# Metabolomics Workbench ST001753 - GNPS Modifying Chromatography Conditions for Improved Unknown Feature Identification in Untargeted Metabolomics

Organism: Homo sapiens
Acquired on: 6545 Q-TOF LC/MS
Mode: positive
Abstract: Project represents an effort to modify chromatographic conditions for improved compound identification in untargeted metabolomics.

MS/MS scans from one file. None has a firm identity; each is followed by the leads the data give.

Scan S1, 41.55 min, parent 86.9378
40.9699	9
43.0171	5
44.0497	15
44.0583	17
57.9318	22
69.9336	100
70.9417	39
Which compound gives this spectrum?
No annotation.

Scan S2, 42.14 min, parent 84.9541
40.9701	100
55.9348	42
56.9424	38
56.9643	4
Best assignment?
Likely inorganic or metal-containing ion.

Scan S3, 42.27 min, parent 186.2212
41.0394	7 "C3H5+"
44.0498	4 "C2H6N+"
54.9382	2
57.0700	37 "C4H9+"
67.9340	6
74.0600	4
74.0971	39 "C4H12N+"
94.0703	3
109.0287	8
110.9673	4
124.9636	10
128.1425	2 "C8H18N+ (C4H10 lost)"
130.0661	3
130.1588	41 "C8H20N+ (C4H8 lost)"
131.1609	3
136.9317	3
140.9511	2
142.0716	2
147.0578	6
154.9753	3
168.9865	2
186.2208	100 "C12H28N+ precursor"
Best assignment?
Best ion formula, uncertain: C12H28N+. The call may need more than this one scan.

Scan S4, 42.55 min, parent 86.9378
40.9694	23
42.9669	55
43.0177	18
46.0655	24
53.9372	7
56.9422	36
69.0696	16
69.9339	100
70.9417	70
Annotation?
Unassigned.

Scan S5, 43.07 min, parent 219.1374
43.0542	13 "C3H7+"
55.0539	6 "C4H7+"
72.9359	5
84.9379	7
84.9961	18
86.9335	6
89.0383	4 "C7H5+"
91.0529	8
105.0710	11
106.0844	10
117.0697	37 "C9H9+"
118.0783	6
118.9381	5
121.0644	36 "C8H9O+ (C6H10O lost)"
121.1010	9 "C9H13+ (C5H6O2 lost)"
130.0754	4
130.9637	4
131.0818	11
135.0803	14 "C9H11O+ (C5H8O lost)"
144.0666	12
147.1112	4
149.0957	7 "C10H13O+ (C4H6O lost)"
159.1162	100 "C12H15+ (C2H4O2 lost)"
173.0461	5
175.9520	10
177.0897	55 "C11H13O2+ (C3H6 lost)"
201.1229	7
201.1565	4
Identity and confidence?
Best ion formula, uncertain: C14H19O2+. The call may need more than this one scan.

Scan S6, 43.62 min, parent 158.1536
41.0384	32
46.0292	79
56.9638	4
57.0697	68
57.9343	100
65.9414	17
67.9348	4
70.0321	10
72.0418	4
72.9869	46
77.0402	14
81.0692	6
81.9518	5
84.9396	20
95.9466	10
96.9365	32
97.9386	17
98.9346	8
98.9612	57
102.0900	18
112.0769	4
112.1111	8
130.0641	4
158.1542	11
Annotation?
C9H20NO+; most likely C9H19NO as [M+H]+. No structure assigned. Much of the strong signal is not assigned to this ion.

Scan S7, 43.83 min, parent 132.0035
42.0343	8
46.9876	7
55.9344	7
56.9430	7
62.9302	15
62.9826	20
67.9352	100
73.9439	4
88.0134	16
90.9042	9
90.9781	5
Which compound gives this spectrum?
Likely inorganic or metal-containing ion.

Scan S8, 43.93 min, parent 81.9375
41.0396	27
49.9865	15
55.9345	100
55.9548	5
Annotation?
Likely inorganic or metal-containing ion.

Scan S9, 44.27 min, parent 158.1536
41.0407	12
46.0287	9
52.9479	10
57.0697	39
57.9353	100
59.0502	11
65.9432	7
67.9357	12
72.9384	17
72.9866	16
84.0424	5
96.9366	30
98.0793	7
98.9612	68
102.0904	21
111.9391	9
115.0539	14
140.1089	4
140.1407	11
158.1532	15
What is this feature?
Composition C9H20NO+; not identified further. A better scan would help confirm this. Much of the strong signal is not assigned to this ion.

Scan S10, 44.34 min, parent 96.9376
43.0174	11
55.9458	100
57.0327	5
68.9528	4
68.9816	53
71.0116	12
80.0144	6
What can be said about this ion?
Likely inorganic or metal-containing ion.

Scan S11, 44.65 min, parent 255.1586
43.0176	14 "C2H3O+"
55.0546	27 "C4H7+"
57.0699	94 "C4H9+"
83.0858	13 "C6H11+"
95.0855	22 "C7H11+"
98.9856	13
103.0557	10
107.0839	25
109.1012	69 "C8H13+"
123.0119	8
123.0815	14
125.0937	19
135.0793	12 "C9H11O+"
137.0952	48 "C9H13O+"
139.0750	49 "C8H11O2+"
140.9102	9
149.1319	63 "C11H17+"
151.1478	72 "C11H19+"
163.0712	9
167.1406	32
169.0847	13 "C9H13O3+ (C5H10O lost)"
177.1247	13
182.9228	8
191.1418	26 "C13H19O+ (CH2O2 + H2O lost)"
193.1587	25 "C13H21O+ (CH2O3 lost)"
195.1374	100 "C12H19O2+ (C2H4O2 lost)"
199.0952	10 "C10H15O4+ (C4H8 lost)"
240.0839	9
Which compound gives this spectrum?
C14H23O4+; most likely C14H22O4 as [M+H]+. No structure assigned.

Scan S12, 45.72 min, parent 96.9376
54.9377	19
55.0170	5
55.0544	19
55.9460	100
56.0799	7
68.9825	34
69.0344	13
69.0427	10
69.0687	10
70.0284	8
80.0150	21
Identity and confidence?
Likely inorganic or metal-containing ion.

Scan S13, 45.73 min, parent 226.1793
43.0536	9 "C3H7+"
55.0538	68 "C4H7+"
57.0692	35 "C4H9+"
61.0289	19 "C2H5O2+"
65.0390	39 "C5H5+"
69.0708	78
79.0536	14 "C6H7+"
81.0695	100 "C6H9+"
83.0853	39 "C6H11+"
86.0607	29 "C4H8NO+"
95.0859	75 "C7H11+"
97.0997	32
100.0730	24
106.0359	17
107.0511	31
107.0850	81 "C8H11+"
110.0960	33 "C7H12N+"
111.0785	14
114.0893	7
117.0694	13 "C9H9+"
119.0845	30 "C9H11+"
123.0800	9 "C8H11O+"
123.1167	19 "C9H15+"
131.0865	21
162.0143	20
162.9055	18
163.1479	18 "C12H19+ (CH5NO2 lost)"
180.1734	40 "C12H22N+ (CH2O2 lost)"
What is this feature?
Best ion formula, uncertain: C13H24NO2+.

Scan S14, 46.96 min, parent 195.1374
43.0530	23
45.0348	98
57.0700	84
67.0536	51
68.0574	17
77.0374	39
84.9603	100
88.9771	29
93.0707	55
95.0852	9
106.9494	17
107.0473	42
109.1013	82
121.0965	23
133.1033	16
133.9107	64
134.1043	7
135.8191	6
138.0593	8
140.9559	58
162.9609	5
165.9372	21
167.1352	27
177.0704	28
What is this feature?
Best ion formula, uncertain: C12H19O2+.

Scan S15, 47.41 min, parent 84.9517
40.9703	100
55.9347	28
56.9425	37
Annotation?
Likely inorganic or metal-containing ion.
